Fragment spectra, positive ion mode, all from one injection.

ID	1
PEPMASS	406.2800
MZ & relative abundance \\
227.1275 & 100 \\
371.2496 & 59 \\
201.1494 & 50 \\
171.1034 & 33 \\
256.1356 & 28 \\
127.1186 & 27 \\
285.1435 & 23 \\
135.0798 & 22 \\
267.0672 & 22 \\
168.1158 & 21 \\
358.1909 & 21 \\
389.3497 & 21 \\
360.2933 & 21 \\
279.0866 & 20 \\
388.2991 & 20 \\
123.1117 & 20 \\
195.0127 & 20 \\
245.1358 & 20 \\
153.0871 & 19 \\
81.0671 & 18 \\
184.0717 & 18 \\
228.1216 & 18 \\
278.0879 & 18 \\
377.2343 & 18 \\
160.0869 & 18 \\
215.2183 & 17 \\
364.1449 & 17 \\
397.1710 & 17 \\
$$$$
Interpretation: Ion formula C20H40NO7+; adduct and structure open. This scan alone may not settle the call. Some main peaks are unassigned, so the spectrum may be mixed. Elutes at 5.7 min.

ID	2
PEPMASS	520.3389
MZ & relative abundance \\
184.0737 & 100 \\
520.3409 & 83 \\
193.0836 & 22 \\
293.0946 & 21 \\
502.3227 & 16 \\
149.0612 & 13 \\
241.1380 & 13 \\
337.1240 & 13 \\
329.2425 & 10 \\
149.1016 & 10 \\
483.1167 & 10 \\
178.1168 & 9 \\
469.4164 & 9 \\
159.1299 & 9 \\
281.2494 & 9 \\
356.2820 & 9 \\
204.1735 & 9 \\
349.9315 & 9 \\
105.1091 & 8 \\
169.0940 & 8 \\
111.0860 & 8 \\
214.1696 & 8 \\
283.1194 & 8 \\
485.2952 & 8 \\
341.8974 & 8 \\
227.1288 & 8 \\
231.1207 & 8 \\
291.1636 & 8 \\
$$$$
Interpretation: Ion formula probably C26H51NO7P+. Elutes at 5.8 min.

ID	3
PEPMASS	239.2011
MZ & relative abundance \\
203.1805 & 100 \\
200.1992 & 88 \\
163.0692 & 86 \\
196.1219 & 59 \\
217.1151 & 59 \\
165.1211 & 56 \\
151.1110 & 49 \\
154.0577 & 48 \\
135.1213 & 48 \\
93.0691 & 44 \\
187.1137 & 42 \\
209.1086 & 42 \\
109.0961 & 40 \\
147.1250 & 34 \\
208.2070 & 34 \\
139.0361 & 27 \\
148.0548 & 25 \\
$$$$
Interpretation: Ion formula probably C15H27O2+. Some main peaks are unassigned, so the spectrum may be mixed. Elutes at 5.8 min.

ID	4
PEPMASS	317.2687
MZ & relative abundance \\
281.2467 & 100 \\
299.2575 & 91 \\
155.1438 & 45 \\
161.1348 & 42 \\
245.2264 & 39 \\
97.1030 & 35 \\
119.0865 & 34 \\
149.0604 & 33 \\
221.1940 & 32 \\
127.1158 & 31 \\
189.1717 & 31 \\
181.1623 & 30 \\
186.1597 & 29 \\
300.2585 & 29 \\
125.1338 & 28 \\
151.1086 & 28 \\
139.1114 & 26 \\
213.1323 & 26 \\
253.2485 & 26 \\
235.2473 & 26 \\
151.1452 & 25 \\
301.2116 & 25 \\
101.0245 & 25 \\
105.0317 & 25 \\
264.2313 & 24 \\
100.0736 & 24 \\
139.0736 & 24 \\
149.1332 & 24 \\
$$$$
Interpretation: Ion formula C18H37O4+; adduct and structure open. Elutes at 5.8 min.

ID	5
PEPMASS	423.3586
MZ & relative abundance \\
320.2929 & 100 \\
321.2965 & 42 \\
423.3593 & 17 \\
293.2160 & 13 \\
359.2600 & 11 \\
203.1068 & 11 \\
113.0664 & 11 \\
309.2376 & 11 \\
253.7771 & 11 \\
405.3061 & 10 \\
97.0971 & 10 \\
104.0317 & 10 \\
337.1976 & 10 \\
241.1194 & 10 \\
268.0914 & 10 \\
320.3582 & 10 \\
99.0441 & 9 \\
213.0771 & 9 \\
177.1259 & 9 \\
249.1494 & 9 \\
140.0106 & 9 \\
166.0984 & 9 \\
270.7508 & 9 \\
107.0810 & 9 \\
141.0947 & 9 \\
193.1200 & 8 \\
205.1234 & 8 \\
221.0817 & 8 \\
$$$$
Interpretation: By mass alone: 107.0810 C3H11N2O2+, 99.0441 C5H7O2+. Elutes at 5.8 min.

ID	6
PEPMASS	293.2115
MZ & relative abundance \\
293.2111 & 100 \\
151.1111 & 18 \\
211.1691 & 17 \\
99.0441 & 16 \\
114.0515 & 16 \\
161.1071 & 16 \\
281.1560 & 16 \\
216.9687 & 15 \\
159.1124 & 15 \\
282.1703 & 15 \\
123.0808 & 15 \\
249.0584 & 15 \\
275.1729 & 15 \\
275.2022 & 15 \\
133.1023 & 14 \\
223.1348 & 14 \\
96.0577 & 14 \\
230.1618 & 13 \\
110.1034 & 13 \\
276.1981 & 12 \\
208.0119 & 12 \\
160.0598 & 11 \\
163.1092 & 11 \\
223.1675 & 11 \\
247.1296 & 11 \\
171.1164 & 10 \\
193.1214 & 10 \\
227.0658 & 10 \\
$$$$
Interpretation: Ion formula C18H29O3+; adduct and structure open. Elutes at 5.8 min.

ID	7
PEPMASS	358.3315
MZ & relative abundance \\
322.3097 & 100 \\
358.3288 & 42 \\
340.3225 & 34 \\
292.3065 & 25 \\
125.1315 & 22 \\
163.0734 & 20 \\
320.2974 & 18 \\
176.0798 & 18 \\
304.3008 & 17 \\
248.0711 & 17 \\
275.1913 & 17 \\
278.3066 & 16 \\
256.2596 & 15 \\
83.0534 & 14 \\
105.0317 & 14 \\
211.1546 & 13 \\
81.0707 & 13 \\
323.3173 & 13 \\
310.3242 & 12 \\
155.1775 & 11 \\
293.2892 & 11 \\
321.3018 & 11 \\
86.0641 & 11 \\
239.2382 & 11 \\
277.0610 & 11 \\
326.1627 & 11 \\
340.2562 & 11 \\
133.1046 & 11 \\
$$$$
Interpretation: Ion formula C21H44NO3+; adduct and structure open. Elutes at 5.9 min.

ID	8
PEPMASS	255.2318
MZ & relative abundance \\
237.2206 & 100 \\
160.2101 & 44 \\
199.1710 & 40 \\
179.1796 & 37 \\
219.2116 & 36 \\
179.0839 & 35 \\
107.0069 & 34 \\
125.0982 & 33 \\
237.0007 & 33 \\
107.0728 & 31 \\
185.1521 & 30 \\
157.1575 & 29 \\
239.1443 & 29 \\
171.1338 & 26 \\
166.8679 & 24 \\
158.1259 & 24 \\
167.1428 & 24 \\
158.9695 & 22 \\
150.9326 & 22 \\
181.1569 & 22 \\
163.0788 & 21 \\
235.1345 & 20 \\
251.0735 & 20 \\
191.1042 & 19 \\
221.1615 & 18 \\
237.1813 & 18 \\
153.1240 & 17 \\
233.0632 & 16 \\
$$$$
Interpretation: Likely the lipid FA 16:1 (C16H30O2, [M+H]+). Some main peaks are unassigned, so the spectrum may be mixed. Elutes at 5.9 min.

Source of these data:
Organism or sample type: Homo sapiens
Acquired on: maXis
Run details: method: C18 reverse phase, ESI positive, maXis; material: skin swab; clinical group: healthy; extract: ethanol-water (1:1)
Dataset: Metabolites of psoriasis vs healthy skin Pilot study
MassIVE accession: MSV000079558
